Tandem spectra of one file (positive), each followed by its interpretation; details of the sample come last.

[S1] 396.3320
{"peak_mz": [57.071,69.071,71.086,73.065,81.070,83.086,85.102,87.045,89.060,90.063,95.086,97.101,99.117,109.101,133.086,134.089,177.112,239.149], "height": [0.230,0.027,0.258,0.043,0.028,0.049,0.272,0.030,1.000,0.050,0.037,0.025,0.029,0.035,0.399,0.032,0.049,0.033], "ann": ["C4H9+","","C5H11+","C4H9O+","","C6H11+","C6H13+","","C4H9O2+","","","","","","C6H13O3+","","C8H17O4+",""]}
-> [M+NH4]+ of C20H42O6; a weak lead is 2-[2-[2-[2-(2-decoxyethoxy)ethoxy]ethoxy]ethoxy]ethanol, CCCCCCCCCCOCCOCCOCCOCCOCCO or something close to it. Likely class: Organooxygen compounds. Confidence 0.52. RT 48.0 min.
Candidates for C20H42O6 [M+NH4]+, with the chance of each: 2-[2-[2-[2-(2-decoxyethoxy)ethoxy]ethoxy]ethoxy]ethanol, CCCCCCCCCCOCCOCCOCCOCCOCCO, p=0.17; not listed, p=0.83

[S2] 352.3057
{"peak_mz": [57.071,67.055,69.070,71.086,81.070,83.086,85.102,89.060,90.063,95.086,107.071,109.101,121.101,133.086,195.123,219.174,234.185,333.243], "height": [0.236,0.051,0.051,0.253,0.082,0.063,0.243,1.000,0.048,0.069,0.054,0.057,0.056,0.339,0.109,0.052,0.133,0.116], "ann": ["C4H9+","C5H7+","C5H9+","C5H11+","C6H9+","C6H11+","C6H13+","","","C7H11+","C4H11O3+","C8H13+","C9H13+","","C8H19O5+ (loss of C10H23N)","","",""]}
-> [M+NH4]+ of C18H38O5; a weak lead is 2-[2-[2-(2-decoxyethoxy)ethoxy]ethoxy]ethanol, CCCCCCCCCCOCCOCCOCCOCCO or something close to it. Confidence 0.50. RT 48.0 min.
Candidates for C18H38O5 [M+NH4]+, with the chance of each: 2-[2-[2-(2-decoxyethoxy)ethoxy]ethoxy]ethanol, CCCCCCCCCCOCCOCCOCCOCCO, p=0.20; 2-[2-[2-[2-(3-methylnonoxy)ethoxy]ethoxy]ethoxy]ethanol, CCCCCCC(C)CCOCCOCCOCCOCCO, p=0.04; 2-[2-[2-(2-decan-2-yloxyethoxy)ethoxy]ethoxy]ethanol, CCCCCCCCC(C)OCCOCCOCCOCCO, p=0.04; not listed, p=0.72

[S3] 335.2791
{"peak_mz": [57.071,67.055,69.071,71.086,73.065,81.070,83.086,85.102,88.022,89.060,90.063,93.070,95.086,107.071,109.101,123.117,133.086,151.096], "height": [0.279,0.039,0.044,0.278,0.036,0.077,0.051,0.257,0.152,1.000,0.040,0.036,0.064,0.052,0.040,0.037,0.210,0.032], "ann": ["C4H9+","","C5H9+","C5H11+","","C6H9+","C6H11+","C6H13+","","","","","C7H11+","C4H11O3+","","","",""]}
-> [M+H]+ of C18H38O5; a weak lead is 2-[2-[2-(2-decoxyethoxy)ethoxy]ethoxy]ethanol, CCCCCCCCCCOCCOCCOCCOCCO or something close to it. Confidence 0.67. RT 48.1 min.
Candidates for C18H38O5 [M+H]+, with the chance of each: 2-[2-[2-(2-decoxyethoxy)ethoxy]ethoxy]ethanol, CCCCCCCCCCOCCOCCOCCOCCO, p=0.67; not listed, p=0.33

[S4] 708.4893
{"peak_mz": [57.071,87.045,89.060,121.065,131.070,133.086,134.089,147.080,149.096,165.091,177.112,191.107,219.174,233.190,234.193,277.215,278.219,313.273], "height": [0.427,0.249,1.000,0.134,0.038,0.469,0.035,0.083,0.046,0.094,0.064,0.048,0.108,0.208,0.043,0.237,0.055,0.057], "ann": ["C4H9+ (*C(C)(C)C)","C4H7O2+","C4H9O2+ (*CCOCCO)","C8H9O+","","C6H13O3+ (*CCOCCOCCO)","","C10H11O+","C10H13O+","C10H13O2+","C8H17O4+ (*CCOCCOCCOCCO)","C12H15O2+","C15H23O+ (*COc1ccc(C(C)(C)CC(C)(C)C)cc1)","C16H25O+ (*CCOc1ccc(C(C)(C)CC(C)(C)C)cc1)","","","",""]}
-> [M+NH4]+ of C36H66O12, probably Octoxynol-11, CC(C)(C)CC(C)(C)c1ccc(OCCOCCOCCOCCOCCOCCOCCOCCOCCOCCOCCO)cc1. Likely class: Benzene and substituted derivatives. Confidence 0.75. RT 48.1 min.
Candidates for C36H66O12 [M+NH4]+, with the chance of each: Octoxynol-11, CC(C)(C)CC(C)(C)c1ccc(OCCOCCOCCOCCOCCOCCOCCOCCOCCOCCOCCO)cc1, p=0.75; CCCCCCCCc1ccc(OCCOCCOCCOCCOCCOCCOCCOCCOCCOCCOCCO)cc1, p=0.03; not listed, p=0.22

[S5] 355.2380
{"peak_mz": [57.071,69.070,71.086,81.070,83.086,89.060,95.086,97.101,107.086,109.101,123.117,137.070,149.070,157.065,219.174,220.177,253.158,296.294], "height": [0.072,0.050,0.043,0.075,0.048,0.054,0.073,0.043,0.044,0.127,0.047,0.072,0.048,0.168,1.000,0.186,0.205,0.323], "ann": ["C4H9+","C5H9+","C5H11+","C6H9+","C6H11+","","C7H11+","C7H13+","C8H11+","C8H13+","C9H15+","C7H9N2O+","C8H9N2O+","C11H9O+ (loss of C11H22N2O)","C15H23O+ (loss of C7H8N2O)","","C18H21O+ (loss of C4H10N2O)",""]}
-> Ion formula probably C22H31N2O2+. The call may need more than this one scan. Confidence 0.60. RT 48.1 min.
Candidates for C22H30N2O2 [M+H]+, with the chance of each: 1-[(3,5-ditert-butyl-4-hydroxyphenyl)methyl]-3-phenylurea, CC(C)(C)c1cc(CNC(=O)Nc2ccccc2)cc(C(C)(C)C)c1O, p=0.17; not listed, p=0.83

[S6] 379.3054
{"peak_mz": [57.071,69.070,71.086,73.065,81.070,83.086,85.102,89.060,95.086,109.101,117.091,133.086,151.096,195.122,212.117,227.047,283.108,337.204], "height": [0.282,0.054,0.270,0.093,0.052,0.057,0.234,1.000,0.093,0.062,0.049,0.292,0.037,0.075,0.036,0.066,0.070,0.072], "ann": ["C4H9+","C5H9+","C5H11+","C4H9O+","C6H9+","C6H11+","C6H13+","C4H9O2+","C7H11+","C8H13+","C6H13O2+","C6H13O3+","","C8H19O5+ (loss of C12H24O)","","","",""]}
-> [M+H]+ of C20H42O6; a weak lead is 2-[2-[2-[2-(2-decoxyethoxy)ethoxy]ethoxy]ethoxy]ethanol, CCCCCCCCCCOCCOCCOCCOCCOCCO or something close to it. Confidence 0.59. RT 48.1 min.
Candidates for C20H42O6 [M+H]+, with the chance of each: 2-[2-[2-[2-(2-decoxyethoxy)ethoxy]ethoxy]ethoxy]ethanol, CCCCCCCCCCOCCOCCOCCOCCOCCO, p=0.59; CCCCCCC(C)CCOCCOCCOCCOCCOCCO, p=0.03; not listed, p=0.38

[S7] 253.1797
{"peak_mz": [57.071,69.070,81.070,94.065,95.086,98.984,105.034,109.101,118.065,119.060,141.054,179.106,195.091,197.012,197.117,198.120,212.118,213.121], "height": [0.498,0.146,0.129,0.180,0.132,0.452,1.000,0.132,0.373,0.227,0.548,0.174,0.213,0.274,0.867,0.121,0.688,0.104], "ann": ["C4H9+ (loss of C11H16O3)","C5H9+ (loss of C10H16O3)","C6H9+ (loss of C9H16O3)","","C7H11+ (loss of C8H14O3)","","C7H5O+ (loss of C8H20O2)","C8H13+ (loss of C7H12O3)","","","C7H9O3+ (loss of C8H16)","C11H15O2+ (loss of C4H10O)","","","C11H17O3+ (loss of C4H8)","","",""]}
-> C15H25O3+; most likely C15H24O3 as [M+H]+. No structure assigned. Confidence 0.73. RT 48.1 min.

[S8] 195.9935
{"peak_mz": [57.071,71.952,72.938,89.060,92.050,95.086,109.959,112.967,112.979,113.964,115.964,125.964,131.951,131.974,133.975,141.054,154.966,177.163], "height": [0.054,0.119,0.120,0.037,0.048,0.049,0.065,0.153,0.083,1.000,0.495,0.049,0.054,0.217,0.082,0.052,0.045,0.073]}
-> Likely inorganic or metal-containing ion. Confidence 0.80. RT 48.1 min.

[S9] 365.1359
{"peak_mz": [57.071,69.070,71.086,81.070,85.101,89.060,93.070,95.086,102.092,106.050,109.101,121.101,123.117,212.118,243.099,305.247,347.258,365.136], "height": [0.123,0.056,0.069,0.075,0.056,0.130,0.050,0.077,0.082,0.106,0.067,0.056,0.061,0.085,0.099,0.057,0.217,1.000], "ann": ["C4H9+","C5H9+","C5H11+","C6H9+","C6H13+","","C7H9+","C7H11+","","","C8H13+","C9H13+","C9H15+","C13H17NaO+•","C13H16NaO3+ (loss of C7H6O2)","","","C20H22NaO5+ precursor"]}
-> Ion formula probably C20H22NaO5+. Confidence 0.77. RT 48.2 min.

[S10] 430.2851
{"peak_mz": [212.118,213.121,219.174,220.177,430.285], "height": [0.667,0.099,1.000,0.167,0.047], "ann": ["C13H14N3+","","C15H23O+","","C28H36N3O+ precursor"]}
-> Ion formula probably C28H36N3O+. Confidence 0.63. RT 48.2 min.
Candidates for C28H35N3O [M+H]+, with the chance of each: CC(C)(C)c1cc(CNC(=Nc2ccccc2)Nc2ccccc2)cc(C(C)(C)C)c1O (in silico), p=0.13; not listed, p=0.87

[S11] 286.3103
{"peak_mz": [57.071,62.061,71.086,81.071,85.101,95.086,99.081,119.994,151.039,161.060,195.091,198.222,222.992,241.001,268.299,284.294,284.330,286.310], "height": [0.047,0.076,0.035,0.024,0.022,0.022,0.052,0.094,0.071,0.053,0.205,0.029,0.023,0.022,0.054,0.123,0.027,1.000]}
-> Ion formula probably C18H40NO+. RT 48.2 min.

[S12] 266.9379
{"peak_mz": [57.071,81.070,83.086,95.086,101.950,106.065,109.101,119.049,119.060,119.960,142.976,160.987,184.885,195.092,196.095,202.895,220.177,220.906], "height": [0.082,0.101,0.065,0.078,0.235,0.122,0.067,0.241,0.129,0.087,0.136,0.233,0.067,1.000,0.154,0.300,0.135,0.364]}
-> Formula: undetermined. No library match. RT 48.2 min.

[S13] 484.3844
{"peak_mz": [57.071,71.086,73.065,81.070,83.086,85.102,89.060,90.063,95.086,105.034,133.086,163.075,177.112,219.174,220.177,250.096,266.128,268.107], "height": [0.216,0.229,0.065,0.043,0.045,0.247,1.000,0.049,0.043,0.072,0.374,0.095,0.079,0.430,0.049,0.048,0.045,0.174], "ann": ["C4H9+","C5H11+","C4H9O+","C6H9+","C6H11+","C6H13+","C4H9O2+","","C7H11+","C7H5O+","C6H13O3+","C10H11O2+","C8H17O4+","C15H23O+","","","",""]}
-> [M+NH4]+ of C24H50O8; a weak lead is CCCCCCCCCCOCCOCCOCCOCCOCCOCCOCCO or something close to it. Confidence 0.61. RT 48.2 min.
Candidates for C24H50O8 [M+NH4]+, with the chance of each: CCCCCCCCCCOCCOCCOCCOCCOCCOCCOCCO, p=0.61; CC(C)CCCCCCCOCCOCCOCCOCCOCCOCCOCCO, p=0.03; not listed, p=0.36

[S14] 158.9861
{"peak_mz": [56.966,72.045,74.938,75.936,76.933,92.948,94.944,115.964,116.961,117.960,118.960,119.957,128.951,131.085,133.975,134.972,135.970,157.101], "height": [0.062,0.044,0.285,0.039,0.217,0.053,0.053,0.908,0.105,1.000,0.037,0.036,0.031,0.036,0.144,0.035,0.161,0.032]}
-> Likely inorganic or metal-containing ion. Confidence 0.80. RT 48.2 min.

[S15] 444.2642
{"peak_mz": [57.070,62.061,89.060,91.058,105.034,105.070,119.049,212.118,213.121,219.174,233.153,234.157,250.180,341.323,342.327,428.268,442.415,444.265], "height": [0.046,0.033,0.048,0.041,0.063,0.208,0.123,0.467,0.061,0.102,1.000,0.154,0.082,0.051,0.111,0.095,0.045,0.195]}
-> Ranked ion formulas (unconfirmed): C28H34N3O2+, score 0.63. The first would be C28H33N3O2 as [M+H]+. Assuming C28H34N3O2+: fragment formulas: 250.180 C15H24NO2+, 233.153 C15H21O2+, 219.174 C15H23O+, 212.118 C13H14N3+, 119.049 C8H7O+, 105.070 C8H9+, 105.034 C7H5O+, 57.070 C4H9+. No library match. RT 48.2 min.

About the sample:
Species: Nelumbo nucifera
Mass spectrometer: Q Exactive
Study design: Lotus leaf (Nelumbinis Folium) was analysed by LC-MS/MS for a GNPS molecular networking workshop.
Method: Q Exactive
Material: leaf
Dataset: Workshop molecular network
Keywords: Lotus leaf (Nelumbinis Folium), GNPS
